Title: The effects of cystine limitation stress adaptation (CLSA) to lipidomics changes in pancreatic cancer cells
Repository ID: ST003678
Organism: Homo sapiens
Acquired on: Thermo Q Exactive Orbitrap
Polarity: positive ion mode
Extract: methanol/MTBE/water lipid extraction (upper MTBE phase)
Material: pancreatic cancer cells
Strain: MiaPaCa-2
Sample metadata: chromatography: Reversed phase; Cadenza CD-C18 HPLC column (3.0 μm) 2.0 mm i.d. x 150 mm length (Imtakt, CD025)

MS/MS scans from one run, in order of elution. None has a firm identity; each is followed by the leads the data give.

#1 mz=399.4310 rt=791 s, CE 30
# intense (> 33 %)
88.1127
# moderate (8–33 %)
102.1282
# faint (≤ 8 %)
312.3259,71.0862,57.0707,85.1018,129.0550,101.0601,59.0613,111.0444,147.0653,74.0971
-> Candidate ion formulas, none certain: C25H55N2O+ (67% of fragment height). The first would be C25H54N2O as [M+H]+. Assuming C25H55N2O+: main product ions: 312.3259 C20H42NO+, 102.1282 C6H16N+, 88.1127 C5H14N+, 71.0862 C5H11+, 57.0707 C4H9+. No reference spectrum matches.

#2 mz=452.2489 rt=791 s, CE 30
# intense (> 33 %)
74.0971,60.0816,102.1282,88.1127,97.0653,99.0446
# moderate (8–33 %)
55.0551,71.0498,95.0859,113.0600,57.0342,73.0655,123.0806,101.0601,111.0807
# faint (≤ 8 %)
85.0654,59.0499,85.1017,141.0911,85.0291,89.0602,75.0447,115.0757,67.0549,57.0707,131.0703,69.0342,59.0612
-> Small ions: 141.0911 C8H13O2+, 123.0806 C8H11O+, 115.0757 C6H11O2+, 113.0600 C6H9O2+, 111.0807 C7H11O+, 102.1282 C6H16N+, 101.0601 C5H9O2+, 99.0446 C5H7O2+, 97.0653 C6H9O+, 95.0859 C7H11+, 89.0602 C4H9O2+, 88.1127 C5H14N+, 85.1017 C6H13+, 85.0654 C5H9O+, 85.0291 C4H5O2+, 75.0447 C3H7O2+, 74.0971 C4H12N+, 73.0655 C4H9O+, 71.0498 C4H7O+. No confident formula. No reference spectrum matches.

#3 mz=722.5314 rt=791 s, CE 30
# intense (> 33 %)
184.0734 [C5H15NO4P+]
# faint (≤ 8 %)
102.1282 [C6H16N+],86.0970 [C5H12N+],60.0815,74.0971
-> Tentatively the lipid PC 30:0;O (C38H76NO9P, [M+H]+). Estimated probability 0.74.

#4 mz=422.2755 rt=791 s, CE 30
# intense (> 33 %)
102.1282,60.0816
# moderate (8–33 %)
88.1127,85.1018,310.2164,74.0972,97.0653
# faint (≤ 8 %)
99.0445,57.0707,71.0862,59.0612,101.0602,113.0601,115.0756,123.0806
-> Small ions: 102.1282 C6H16N+, 99.0445 C5H7O2+, 97.0653 C6H9O+, 88.1127 C5H14N+, 85.1018 C6H13+, 74.0972 C4H12N+, 71.0862 C5H11+. No confident formula. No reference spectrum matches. The spectrum may be mixed.

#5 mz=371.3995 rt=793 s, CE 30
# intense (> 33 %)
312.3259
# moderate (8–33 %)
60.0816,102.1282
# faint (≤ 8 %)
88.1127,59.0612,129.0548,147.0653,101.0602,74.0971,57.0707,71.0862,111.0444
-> Mass differences fit C3H9N to 312.3259. Candidate ion formulas, none certain: C23H51N2O+ (51% of fragment height). The first would be C23H50N2O as [M+H]+. Assuming C23H51N2O+: main product ions: 312.3259 C20H42NO+, 102.1282 C6H16N+, 88.1127 C5H14N+, 60.0816 C3H10N+, 59.0612 C2H7N2+. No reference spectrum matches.

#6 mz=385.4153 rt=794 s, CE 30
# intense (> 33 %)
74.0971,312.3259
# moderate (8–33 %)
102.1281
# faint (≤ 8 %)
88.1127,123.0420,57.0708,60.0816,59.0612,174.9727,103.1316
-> Candidate ion formulas, none certain: C24H53N2O+ (71% of fragment height). The first would be C24H52N2O as [M+H]+. Assuming C24H53N2O+: main product ions: 312.3259 C20H42NO+, 102.1281 C6H16N+, 88.1127 C5H14N+, 74.0971 C4H12N+. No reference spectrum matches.

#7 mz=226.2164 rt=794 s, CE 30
# intense (> 33 %)
226.2165 [C14H28NO+ precursor],86.0970 [C5H12N+]
# moderate (8–33 %)
72.0815 [C4H10N+],100.1126 [C6H14N+],90.9772,169.1700
# faint (≤ 8 %)
126.1279 [C8H16N+],127.1230,168.1747 [C11H22N+ loss of C3H6O],68.9568,141.1274 [C9H17O+ loss of C5H11N],123.1169 [C9H15+],112.1125 [C7H14N+],122.0967 [C8H12N+],69.0706 [C5H9+],83.0861 [C6H11+],111.0445,139.1231,166.1590 [C11H20N+ loss of C3H8O],58.0659,137.1326,208.1893,97.1015,91.0547,81.0705,155.1542,154.1589,113.0599
-> C14H28NO+; most likely C14H27NO as [M+H]+. No structure assigned. Estimated probability 0.73.

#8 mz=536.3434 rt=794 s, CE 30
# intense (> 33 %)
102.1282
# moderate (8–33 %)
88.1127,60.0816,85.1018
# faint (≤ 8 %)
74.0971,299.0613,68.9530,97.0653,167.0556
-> Small ions: 102.1282 C6H16N+, 88.1127 C5H14N+, 85.1018 C6H13+, 74.0971 C4H12N+. Candidate ion formulas, none certain: C26H50NO10+ (76% of fragment height). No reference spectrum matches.

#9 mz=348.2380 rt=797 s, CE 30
# intense (> 33 %)
60.0816,88.1127,102.1282,74.0972
# moderate (8–33 %)
169.0860 [C9H13O3+],113.0600 [C6H9O2+],97.0653 [C6H9O+]
# faint (≤ 8 %)
85.1019 [C6H13+],109.0651 [C7H9O+],101.0602 [C5H9O2+],71.0863 [C5H11+],99.0445 [C5H7O2+]
-> Tentative composition C17H34NO6+. Estimated probability 0.85. The spectrum may be mixed.

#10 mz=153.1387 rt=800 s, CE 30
# intense (> 33 %)
153.1386 [C9H17N2+ precursor]
# faint (≤ 8 %)
111.0808,93.0704 [C7H9+ loss of C2H8N2],124.0998,107.0860 [C8H11+ loss of CH6N2],95.0495,83.0610 [C4H7N2+ loss of C5H10],135.0806
-> Tentative composition C9H17N2+. Estimated probability 0.83.

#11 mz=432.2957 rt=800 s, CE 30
# intense (> 33 %)
102.1282,88.1127
# moderate (8–33 %)
74.0971,60.0816,85.1018 [C6H13+]
# faint (≤ 8 %)
97.0652,71.0863
-> Tentative composition C22H42NO7+. Estimated probability 0.50.

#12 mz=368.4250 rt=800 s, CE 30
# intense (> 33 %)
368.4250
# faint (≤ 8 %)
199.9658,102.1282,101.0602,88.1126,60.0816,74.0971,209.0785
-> Tentative composition C25H54N+. This spectrum alone may not be enough to confirm it.

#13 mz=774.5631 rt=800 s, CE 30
# intense (> 33 %)
184.0734 [C5H15NO4P+]
# faint (≤ 8 %)
86.0970 [C5H12N+],102.1282
-> Probably PC 34:2;O, C42H80NO9P, as [M+H]+. Estimated probability 0.86.

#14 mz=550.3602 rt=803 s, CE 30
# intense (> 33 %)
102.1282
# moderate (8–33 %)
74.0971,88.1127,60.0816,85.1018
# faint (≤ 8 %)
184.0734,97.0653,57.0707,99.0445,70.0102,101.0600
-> Small ions: 102.1282 C6H16N+, 88.1127 C5H14N+, 85.1018 C6H13+, 74.0971 C4H12N+. Candidate ion formulas, none certain: C27H52NO10+ (78% of fragment height). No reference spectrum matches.

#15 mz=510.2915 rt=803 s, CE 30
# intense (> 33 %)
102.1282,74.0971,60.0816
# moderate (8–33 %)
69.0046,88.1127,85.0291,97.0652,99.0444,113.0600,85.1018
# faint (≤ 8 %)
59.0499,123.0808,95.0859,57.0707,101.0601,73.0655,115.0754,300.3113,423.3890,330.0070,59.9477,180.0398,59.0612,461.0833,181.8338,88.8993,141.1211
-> Small ions: 113.0600 C6H9O2+, 102.1282 C6H16N+, 99.0444 C5H7O2+, 97.0652 C6H9O+, 88.1127 C5H14N+, 85.1018 C6H13+, 85.0291 C4H5O2+, 74.0971 C4H12N+. Possible markers: 85.0291 (the acylcarnitine marker). No confident formula. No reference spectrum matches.

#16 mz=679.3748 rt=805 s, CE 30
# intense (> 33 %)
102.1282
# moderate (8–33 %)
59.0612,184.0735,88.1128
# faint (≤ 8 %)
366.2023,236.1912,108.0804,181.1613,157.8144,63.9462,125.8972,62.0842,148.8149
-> Small ions: 108.0804 C7H10N+, 102.1282 C6H16N+, 88.1128 C5H14N+. No confident formula. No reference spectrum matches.

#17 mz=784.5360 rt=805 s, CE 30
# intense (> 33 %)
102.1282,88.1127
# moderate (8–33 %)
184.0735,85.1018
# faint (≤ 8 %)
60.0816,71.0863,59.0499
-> Small ions: 102.1282 C6H16N+, 88.1127 C5H14N+, 85.1018 C6H13+. No confident formula. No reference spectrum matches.

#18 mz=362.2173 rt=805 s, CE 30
# intense (> 33 %)
102.1282,74.0971
# moderate (8–33 %)
60.0816,99.0446 [C5H7O2+],88.1127,85.1018 [C6H13+],97.0653 [C6H9O+]
# faint (≤ 8 %)
113.0600 [C6H9O2+],101.0602 [C5H9O2+],69.0707,111.0808,57.0344,115.0758,59.0500,123.0806,71.0499,55.0551,131.0705
-> Tentative composition C17H32NO7+. Estimated probability 0.88.

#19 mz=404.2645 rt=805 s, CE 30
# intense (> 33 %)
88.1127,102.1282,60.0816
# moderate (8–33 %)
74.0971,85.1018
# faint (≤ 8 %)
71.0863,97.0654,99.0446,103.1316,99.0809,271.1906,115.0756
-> Small ions: 102.1282 C6H16N+, 88.1127 C5H14N+, 85.1018 C6H13+, 74.0971 C4H12N+, 71.0863 C5H11+. No confident formula. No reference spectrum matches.
